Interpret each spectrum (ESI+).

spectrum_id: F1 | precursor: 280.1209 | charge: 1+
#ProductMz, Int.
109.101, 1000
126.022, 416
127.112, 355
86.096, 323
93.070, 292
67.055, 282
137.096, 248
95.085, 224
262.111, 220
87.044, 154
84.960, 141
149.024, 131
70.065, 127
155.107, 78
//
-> Likely formula C11H21NO5S ([M+H]+, ion C11H22NO5S+). RT 1.4 min.
Peak assignments: 67.055 C5H7+; 70.065 C4H8N+; 86.096 C5H12N+; 87.044 C4H7O2+; 93.070 C7H9+; 95.085 C7H11+; 109.101 C8H13+; 126.022 C2H8NO3S+; 127.112 C8H15O+; 137.096 C9H13O+; 149.024 C8H5O3+; 155.107 C9H15O2+; 262.111 C11H20NO4S+

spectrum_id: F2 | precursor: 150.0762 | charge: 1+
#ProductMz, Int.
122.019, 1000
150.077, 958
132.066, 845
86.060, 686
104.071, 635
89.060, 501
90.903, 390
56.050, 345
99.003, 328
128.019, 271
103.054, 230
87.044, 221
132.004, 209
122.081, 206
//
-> Likely formula C5H11NO4 ([M+H]+, ion C5H12NO4+). RT 0.5 min.
Possible structures for C5H11NO4 [M+H]+ (probability): N-[1,3-dihydroxy-2-(hydroxymethyl)propan-2-yl]formamide, O=CNC(CO)(CO)CO: 14%; not listed: 86%
Peak assignments: 56.050 C3H6N+; 86.060 C4H8NO+; 87.044 C4H7O2+; 89.060 C4H9O2+; 104.071 C4H10NO2+; 122.081 C4H12NO3+; 132.066 C5H10NO3+; 150.077 C5H12NO4+ precursor

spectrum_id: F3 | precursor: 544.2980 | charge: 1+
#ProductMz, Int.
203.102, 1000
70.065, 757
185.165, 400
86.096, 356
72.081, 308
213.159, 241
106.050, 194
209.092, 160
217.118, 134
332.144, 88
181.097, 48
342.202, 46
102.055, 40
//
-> Likely formula C24H41N5O9 ([M+H]+, ion C24H42N5O9+). A better scan would help confirm this. RT 1.4 min.
Peak assignments: 70.065 C4H8N+; 72.081 C4H10N+; 86.096 C5H12N+; 106.050 C3H8NO3+; 181.097 C9H13N2O2+; 185.165 C10H21N2O+; 203.102 C8H15N2O4+; 209.092 C10H13N2O3+; 213.159 C11H21N2O2+; 217.118 C9H17N2O4+; 332.144 C13H22N3O7+; 342.202 C16H28N3O5+

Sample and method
Source given for the study: environmental samples
Acquired on: Q Exactive
Preparation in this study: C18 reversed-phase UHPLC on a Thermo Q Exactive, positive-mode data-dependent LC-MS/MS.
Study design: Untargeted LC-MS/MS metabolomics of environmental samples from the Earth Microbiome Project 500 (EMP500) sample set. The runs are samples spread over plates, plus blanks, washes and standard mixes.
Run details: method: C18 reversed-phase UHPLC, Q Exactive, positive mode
Study: EMP 500 Metabolomics
Accession: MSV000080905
